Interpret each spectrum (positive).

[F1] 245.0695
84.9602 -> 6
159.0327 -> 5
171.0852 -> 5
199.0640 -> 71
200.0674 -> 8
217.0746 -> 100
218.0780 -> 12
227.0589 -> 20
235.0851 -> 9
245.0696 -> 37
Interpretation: Likely metal adduct ion. It comes off at 61 s.

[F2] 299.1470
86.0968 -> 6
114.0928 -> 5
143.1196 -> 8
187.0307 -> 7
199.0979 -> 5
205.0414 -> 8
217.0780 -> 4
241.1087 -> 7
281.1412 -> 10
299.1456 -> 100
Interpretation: Small ions: 86.0968 C5H12N+. It comes off at 62 s.

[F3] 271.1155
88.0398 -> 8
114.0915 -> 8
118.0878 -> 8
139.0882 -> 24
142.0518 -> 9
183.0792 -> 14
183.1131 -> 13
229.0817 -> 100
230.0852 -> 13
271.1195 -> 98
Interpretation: Small ions: 114.0915 C6H12NO+, 88.0398 C3H6NO2+. It comes off at 63 s.

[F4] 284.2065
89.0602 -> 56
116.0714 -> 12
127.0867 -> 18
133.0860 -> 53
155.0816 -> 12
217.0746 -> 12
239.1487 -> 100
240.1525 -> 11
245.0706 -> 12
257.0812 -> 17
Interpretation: C12H30NO6+; most likely C12H26O6 as [M+NH4]+. No structure assigned. Class: Organooxygen compounds. This scan alone may not settle the call. It comes off at 63 s.
Peaks:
  89.0602: C4H9O2+
  133.0860: C6H13O3+
  239.1487: C10H23O6+ (loss of C2H7N)
Chance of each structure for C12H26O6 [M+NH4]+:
  3,6,9,12,15-Pentaoxaheptadecan-1-ol, CCOCCOCCOCCOCCOCCO, p=0.49
  not listed, p=0.51

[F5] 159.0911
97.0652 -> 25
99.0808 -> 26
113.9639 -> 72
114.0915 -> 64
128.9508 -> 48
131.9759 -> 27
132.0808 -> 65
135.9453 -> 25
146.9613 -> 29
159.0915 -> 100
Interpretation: C10H11N2+; most likely C10H10N2 as [M+H]+. No structure assigned. Much of the strong signal is not assigned to this ion. It comes off at 64 s.

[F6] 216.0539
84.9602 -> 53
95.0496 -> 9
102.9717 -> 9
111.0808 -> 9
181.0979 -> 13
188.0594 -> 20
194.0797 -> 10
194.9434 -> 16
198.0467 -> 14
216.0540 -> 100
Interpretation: Mass differences fit CO to 188.0594. Small ions: 111.0808 C7H11O+, 95.0496 C6H7O+. It comes off at 66 s.

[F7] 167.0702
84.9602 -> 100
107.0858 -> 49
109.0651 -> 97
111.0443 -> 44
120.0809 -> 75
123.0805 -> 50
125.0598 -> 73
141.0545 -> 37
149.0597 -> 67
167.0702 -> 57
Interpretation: Mass differences fit H2O to 149.0597, C2H2O to 125.0598. Small ions: 141.0545 C7H9O3+, 125.0598 C7H9O2+, 111.0443 C6H7O2+, 109.0651 C7H9O+, 107.0858 C8H11+. It comes off at 67 s.

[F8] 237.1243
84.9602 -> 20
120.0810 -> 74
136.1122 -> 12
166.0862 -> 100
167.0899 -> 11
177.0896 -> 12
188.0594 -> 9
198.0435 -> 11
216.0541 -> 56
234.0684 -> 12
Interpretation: C12H17N2O3+; most likely C12H16N2O3 as [M+H]+. No structure assigned. Class: Carboxylic acids and derivatives. This scan alone may not settle the call. It comes off at 68 s.
Peaks:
  120.0810: C8H10N+
  136.1122: C9H14N+
  166.0862: C9H12NO2+ (loss of C3H5NO)
Chance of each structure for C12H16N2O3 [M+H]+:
  2-[[2-(methylamino)acetyl]amino]-3-phenylpropanoic acid, CNCC(=O)NC(Cc1ccccc1)C(=O)O (in silico), p=0.17
  beta-Ala-Phe, NCCC(=O)NC(Cc1ccccc1)C(=O)O, p=0.04
  not listed, p=0.79

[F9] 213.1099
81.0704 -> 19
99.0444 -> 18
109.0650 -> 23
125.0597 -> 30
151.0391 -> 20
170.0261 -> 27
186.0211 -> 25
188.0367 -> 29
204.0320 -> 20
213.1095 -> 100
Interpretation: Not annotated. It comes off at 68 s.

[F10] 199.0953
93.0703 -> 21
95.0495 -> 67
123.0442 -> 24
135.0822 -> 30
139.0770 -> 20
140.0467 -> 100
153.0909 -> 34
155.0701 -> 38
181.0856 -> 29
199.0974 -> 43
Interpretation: Mass differences fit H2O to 181.0856, CH2O2 to 153.0909. Small ions: 155.0701 C8H11O3+, 123.0442 C7H7O2+, 95.0495 C6H7O+, 93.0703 C7H9+. It comes off at 68 s.

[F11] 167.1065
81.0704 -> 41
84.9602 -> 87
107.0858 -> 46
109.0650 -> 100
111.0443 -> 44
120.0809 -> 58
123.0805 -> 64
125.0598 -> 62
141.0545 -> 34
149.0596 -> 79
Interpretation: Mass differences fit C3H6 to 125.0598, C4H8 to 111.0443, C2H4O2 to 107.0858. Small ions: 125.0598 C7H9O2+, 120.0809 C8H10N+, 111.0443 C6H7O2+, 109.0650 C7H9O+, 107.0858 C8H11+, 81.0704 C6H9+. It comes off at 69 s.

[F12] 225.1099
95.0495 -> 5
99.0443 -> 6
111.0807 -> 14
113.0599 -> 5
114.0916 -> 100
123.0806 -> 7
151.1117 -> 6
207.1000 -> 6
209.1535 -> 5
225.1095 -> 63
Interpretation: Best ion formula, uncertain: C10H18NaO4+. Much of the strong signal is not assigned to this ion. It comes off at 70 s.

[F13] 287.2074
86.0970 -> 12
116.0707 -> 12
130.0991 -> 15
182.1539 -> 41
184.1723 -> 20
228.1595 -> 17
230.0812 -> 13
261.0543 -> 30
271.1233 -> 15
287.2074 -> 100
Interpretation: Small ions: 116.0707 C5H10NO2+, 86.0970 C5H12N+. It comes off at 70 s.

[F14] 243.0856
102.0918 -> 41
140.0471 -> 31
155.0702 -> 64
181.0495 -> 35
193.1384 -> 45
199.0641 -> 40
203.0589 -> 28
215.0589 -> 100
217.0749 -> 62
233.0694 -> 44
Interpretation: Small ions: 155.0702 C8H11O3+. It comes off at 70 s.

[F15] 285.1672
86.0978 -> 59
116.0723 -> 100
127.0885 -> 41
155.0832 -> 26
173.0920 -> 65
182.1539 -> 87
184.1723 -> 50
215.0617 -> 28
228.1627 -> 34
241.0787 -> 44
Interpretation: Unknown. It comes off at 72 s.

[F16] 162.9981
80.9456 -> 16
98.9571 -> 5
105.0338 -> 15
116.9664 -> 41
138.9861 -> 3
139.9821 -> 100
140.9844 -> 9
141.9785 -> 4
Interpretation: Likely inorganic or metal-containing ion. It comes off at 72 s.

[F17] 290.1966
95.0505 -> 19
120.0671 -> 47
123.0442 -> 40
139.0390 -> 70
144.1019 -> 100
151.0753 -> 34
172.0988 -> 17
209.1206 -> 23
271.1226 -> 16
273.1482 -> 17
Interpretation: Best ion formula, uncertain: C14H28NO5+. The call may need more than this one scan. It comes off at 72 s.
Peaks:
  123.0442: C7H7O2+
  139.0390: C7H7O3+
  151.0753: C9H11O2+

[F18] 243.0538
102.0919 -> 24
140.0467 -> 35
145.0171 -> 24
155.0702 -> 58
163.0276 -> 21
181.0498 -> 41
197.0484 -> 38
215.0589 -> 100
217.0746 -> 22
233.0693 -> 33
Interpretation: Mass differences fit CO to 215.0589, CH2O2 to 197.0484. Small ions: 155.0702 C8H11O3+. Formula candidates: C10H12ClN2O3+ (60% of fragment height). It comes off at 73 s.

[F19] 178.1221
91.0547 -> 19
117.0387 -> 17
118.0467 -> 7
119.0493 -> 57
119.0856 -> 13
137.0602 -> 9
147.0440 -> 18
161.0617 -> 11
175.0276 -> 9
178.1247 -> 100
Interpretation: Mass differences fit C3H9N to 119.0493. Small ions: 119.0856 C9H11+, 91.0547 C7H7+. It comes off at 73 s.

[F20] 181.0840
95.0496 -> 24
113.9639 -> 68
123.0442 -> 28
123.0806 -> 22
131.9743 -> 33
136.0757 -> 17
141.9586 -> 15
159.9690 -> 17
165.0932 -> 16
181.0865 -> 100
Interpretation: Small ions: 136.0757 C8H10NO+, 123.0442 C7H7O2+. It comes off at 75 s.

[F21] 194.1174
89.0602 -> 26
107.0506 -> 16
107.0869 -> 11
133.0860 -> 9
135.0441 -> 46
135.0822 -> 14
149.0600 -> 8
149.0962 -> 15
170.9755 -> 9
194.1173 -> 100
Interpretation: The ion is C11H16NO2+. It comes off at 75 s.

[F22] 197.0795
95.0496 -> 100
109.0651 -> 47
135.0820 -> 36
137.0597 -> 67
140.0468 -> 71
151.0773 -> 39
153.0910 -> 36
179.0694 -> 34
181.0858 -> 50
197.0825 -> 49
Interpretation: Mass differences fit H2O to 179.0694. Small ions: 109.0651 C7H9O+, 95.0496 C6H7O+. It comes off at 76 s.

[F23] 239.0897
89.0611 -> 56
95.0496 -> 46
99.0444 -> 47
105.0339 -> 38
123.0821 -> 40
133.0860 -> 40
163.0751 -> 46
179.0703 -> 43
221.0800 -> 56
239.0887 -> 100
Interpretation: Best ion formula, uncertain: C10H16NaO5+. This ion alone may not settle the call. It comes off at 76 s.

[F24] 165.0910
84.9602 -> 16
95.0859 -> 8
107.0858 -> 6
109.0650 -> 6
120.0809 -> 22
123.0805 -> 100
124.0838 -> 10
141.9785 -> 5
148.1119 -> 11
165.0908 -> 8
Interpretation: Formula candidates: C10H13O2+ (62% of fragment height). Assuming C10H13O2+: peaks explained: 109.0650 C7H9O+, 107.0858 C8H11+, 95.0859 C7H11+. It comes off at 77 s.

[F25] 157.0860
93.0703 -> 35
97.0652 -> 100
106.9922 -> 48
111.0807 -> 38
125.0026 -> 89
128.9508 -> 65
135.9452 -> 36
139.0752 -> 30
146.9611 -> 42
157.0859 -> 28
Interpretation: C8H13O3+; most likely C8H12O3 as [M+H]+. No structure assigned. Much of the strong signal is not assigned to this ion. It comes off at 78 s.

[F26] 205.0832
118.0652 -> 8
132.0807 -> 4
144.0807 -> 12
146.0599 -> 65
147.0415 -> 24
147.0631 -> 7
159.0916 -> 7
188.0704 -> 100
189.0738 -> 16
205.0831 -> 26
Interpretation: Best ion formula, uncertain: C10H14NaO3+. Much of the strong signal is not assigned to this ion. It comes off at 79 s.

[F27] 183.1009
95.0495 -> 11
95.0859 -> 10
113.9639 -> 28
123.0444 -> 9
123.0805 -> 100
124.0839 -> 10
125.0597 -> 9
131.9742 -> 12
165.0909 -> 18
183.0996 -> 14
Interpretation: C10H15O3+; most likely C10H14O3 as [M+H]+. No structure assigned. It comes off at 81 s.
Peaks:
  95.0495: C6H7O+ (loss of C4H8O2)
  95.0859: C7H11+ (loss of C3H4O3)
  123.0444: C7H7O2+ (loss of C3H8O)
  125.0597: C7H9O2+ (loss of C3H6O)
  165.0909: C10H13O2+ (loss of H2O)
  183.0996: precursor

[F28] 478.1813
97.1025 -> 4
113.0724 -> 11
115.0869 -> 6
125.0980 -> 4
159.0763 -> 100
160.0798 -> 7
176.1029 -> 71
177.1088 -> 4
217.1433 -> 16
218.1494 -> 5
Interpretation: Small ions: 159.0763 C6H11N2O3+, 115.0869 C5H11N2O+. It comes off at 81 s.

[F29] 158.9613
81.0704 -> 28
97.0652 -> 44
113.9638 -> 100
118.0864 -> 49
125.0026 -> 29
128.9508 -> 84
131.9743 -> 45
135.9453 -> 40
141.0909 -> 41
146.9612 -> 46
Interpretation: Likely inorganic or metal-containing ion. It comes off at 81 s.

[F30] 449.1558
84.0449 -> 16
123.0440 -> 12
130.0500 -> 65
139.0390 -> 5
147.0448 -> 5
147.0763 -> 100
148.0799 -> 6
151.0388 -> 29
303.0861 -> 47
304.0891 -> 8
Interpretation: C21H25N2O9+; most likely C21H24N2O9 as [M+H]+. No structure assigned. It comes off at 82 s.
Peaks:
  84.0449: C4H6NO+
  123.0440: C7H7O2+
  130.0500: C5H8NO3+
  139.0390: C7H7O3+
  147.0448: C9H7O2+
  147.0763: C5H11N2O3+
  151.0388: C8H7O3+
  303.0861: C16H15O6+
Chance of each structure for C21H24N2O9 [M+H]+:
  NC(=O)CCC(NCc1c(O)cc(O)c2c1OC(c1ccc(O)c(O)c1)C(O)C2)C(=O)O (in silico), p=0.15
  not listed, p=0.85

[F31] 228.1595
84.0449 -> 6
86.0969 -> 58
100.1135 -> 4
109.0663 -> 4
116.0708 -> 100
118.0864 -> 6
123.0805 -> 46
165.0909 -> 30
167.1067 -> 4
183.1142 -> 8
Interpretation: C12H22NO3+; most likely C12H21NO3 as [M+H]+. No structure assigned. It comes off at 83 s.
Peaks:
  84.0449: C4H6NO+
  86.0969: C5H12N+
  116.0708: C5H10NO2+
  118.0864: C5H12NO2+
  165.0909: C10H13O2+ (loss of C2H9NO)
  167.1067: C10H15O2+ (loss of C2H7NO)

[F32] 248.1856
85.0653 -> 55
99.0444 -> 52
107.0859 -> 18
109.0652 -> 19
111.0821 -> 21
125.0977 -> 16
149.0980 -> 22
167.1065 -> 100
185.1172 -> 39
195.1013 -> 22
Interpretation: C12H26NO4+; most likely C12H22O4 as [M+NH4]+. No structure assigned. It comes off at 83 s.
Peaks:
  85.0653: C5H9O+
  99.0444: C5H7O2+
  107.0859: C8H11+
  109.0652: C7H9O+
  167.1065: C10H15O2+ (loss of C2H11NO2)
  185.1172: C10H17O3+ (loss of C2H9NO)

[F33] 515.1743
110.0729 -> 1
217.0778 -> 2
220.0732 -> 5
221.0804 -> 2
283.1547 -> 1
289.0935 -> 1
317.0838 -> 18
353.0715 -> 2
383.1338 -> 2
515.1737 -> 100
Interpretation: C21H32NaO13+; most likely C21H32O13 as [M+Na]+. No structure assigned. It comes off at 83 s.
Peaks:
  220.0732: C12H12O4+•
  221.0804: C12H13O4+
  283.1547: C15H23O5+
  317.0838: C11H18NaO9+
  353.0715: C12H17O12+
  383.1338: C18H23O9+
  515.1737: precursor

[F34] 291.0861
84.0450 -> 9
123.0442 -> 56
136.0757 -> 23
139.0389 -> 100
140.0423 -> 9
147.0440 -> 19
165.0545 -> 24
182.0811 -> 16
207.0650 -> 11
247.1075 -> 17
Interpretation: [M+H]+ of C15H14O6; best candidate, uncertain: epicatechin, Oc1cc(O)c2c(c1)OC(c1ccc(O)c(O)c1)C(O)C2. It comes off at 85 s.
Peaks:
  123.0442: C7H7O2+
  139.0389: C7H7O3+
  147.0440: C9H7O2+
  165.0545: C9H9O3+
  207.0650: C11H11O4+ (loss of C4H4O2)
Chance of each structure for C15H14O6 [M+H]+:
  epicatechin, Oc1cc(O)c2c(c1)OC(c1ccc(O)c(O)c1)C(O)C2, p=0.61
  Oc1cc(O)c(CC2OC2c2ccc(O)c(O)c2)c(O)c1, p=0.03
  2-(2,3-dihydroxyphenyl)-3,4-dihydro-2H-chromene-3,5,7-triol, Oc1cc(O)c2c(c1)OC(c1cccc(O)c1O)C(O)C2, p=0.03
  not listed, p=0.33

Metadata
Source: Homo sapiens
MS platform: Q Exactive
Preparation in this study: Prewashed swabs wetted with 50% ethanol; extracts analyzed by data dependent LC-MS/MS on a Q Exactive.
Extract: 50% ethanol swab
Material: skin and surface swab
Title: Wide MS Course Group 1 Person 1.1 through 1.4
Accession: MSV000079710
